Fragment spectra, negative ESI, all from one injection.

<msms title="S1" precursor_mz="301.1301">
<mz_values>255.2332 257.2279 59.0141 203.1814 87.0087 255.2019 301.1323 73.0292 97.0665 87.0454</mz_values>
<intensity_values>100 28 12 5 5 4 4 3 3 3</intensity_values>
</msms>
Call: Ion formula probably C14H21O7-. This spectrum alone may not be enough to confirm it. Some main peaks are unassigned, so the spectrum may be mixed. The spectrum may be mixed. tR 890 s. CE 28.

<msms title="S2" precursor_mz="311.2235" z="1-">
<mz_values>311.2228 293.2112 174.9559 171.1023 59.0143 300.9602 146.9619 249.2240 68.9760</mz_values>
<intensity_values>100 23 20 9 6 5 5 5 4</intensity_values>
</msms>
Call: Ion formula probably C18H31O4-. The spectrum may be mixed. tR 890 s. CE 28.

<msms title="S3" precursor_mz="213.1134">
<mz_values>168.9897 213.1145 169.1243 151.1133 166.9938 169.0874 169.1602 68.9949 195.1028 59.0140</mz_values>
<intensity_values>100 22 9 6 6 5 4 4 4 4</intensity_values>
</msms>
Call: Composition C11H17O4-; not identified further. This scan alone may not settle the call. Some main peaks are unassigned, so the spectrum may be mixed. The spectrum may be mixed. tR 891 s. CE 28.

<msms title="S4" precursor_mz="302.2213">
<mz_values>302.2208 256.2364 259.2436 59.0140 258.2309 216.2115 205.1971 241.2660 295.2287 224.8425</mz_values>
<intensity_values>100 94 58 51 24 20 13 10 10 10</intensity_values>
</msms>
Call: Composition C20H29O2-; not identified further. The selected precursor is its M+1 isotope peak. tR 891 s. CE 28.

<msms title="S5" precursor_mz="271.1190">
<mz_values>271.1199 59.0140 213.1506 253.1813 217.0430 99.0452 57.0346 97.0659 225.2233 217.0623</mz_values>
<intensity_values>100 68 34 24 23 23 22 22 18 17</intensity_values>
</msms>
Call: Ion formula probably C13H19O6-. Estimated probability 0.58. The spectrum may be mixed. tR 892 s. CE 28.
Fragment ions: 271.1199 precursor; 99.0452 C5H7O2-; 97.0659 C6H9O-; 59.0140 C2H3O2-; 57.0346 C3H5O-

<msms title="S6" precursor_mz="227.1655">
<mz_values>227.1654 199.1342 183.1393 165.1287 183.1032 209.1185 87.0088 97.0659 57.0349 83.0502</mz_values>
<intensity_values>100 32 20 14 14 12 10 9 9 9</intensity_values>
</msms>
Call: Ion formula probably C13H23O3-. Estimated probability 0.88. The spectrum may be mixed. tR 892 s. CE 28.
Fragment ions: 227.1654 precursor; 199.1342 C11H19O3-; 183.1393 C11H19O2-; 183.1032 C10H15O3-; 165.1287 C11H17O-; 97.0659 C6H9O-; 87.0088 C3H3O3-; 83.0502 C5H7O-; 57.0349 C3H5O-

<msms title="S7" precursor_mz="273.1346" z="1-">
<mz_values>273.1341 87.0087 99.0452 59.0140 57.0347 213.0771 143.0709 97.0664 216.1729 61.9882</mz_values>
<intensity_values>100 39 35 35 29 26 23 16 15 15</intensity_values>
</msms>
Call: Ion formula probably C13H21O6-. Estimated probability 0.78. The spectrum may be mixed. tR 893 s. CE 28.
Fragment ions: 273.1341 precursor; 213.0771 C10H13O5-; 143.0709 C7H11O3-; 99.0452 C5H7O2-; 97.0664 C6H9O-; 87.0087 C3H3O3-; 59.0140 C2H3O2-; 57.0347 C3H5O-

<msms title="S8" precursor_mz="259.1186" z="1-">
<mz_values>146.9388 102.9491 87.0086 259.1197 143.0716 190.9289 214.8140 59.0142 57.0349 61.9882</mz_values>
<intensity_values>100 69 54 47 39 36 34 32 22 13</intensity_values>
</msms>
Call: Composition C12H19O6-; not identified further. This ion alone may not settle the call. The spectrum may be mixed. tR 893 s. CE 28.

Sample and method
Organism or sample type: Mus musculus
MS platform: Thermo Q Exactive HF hybrid Orbitrap
Study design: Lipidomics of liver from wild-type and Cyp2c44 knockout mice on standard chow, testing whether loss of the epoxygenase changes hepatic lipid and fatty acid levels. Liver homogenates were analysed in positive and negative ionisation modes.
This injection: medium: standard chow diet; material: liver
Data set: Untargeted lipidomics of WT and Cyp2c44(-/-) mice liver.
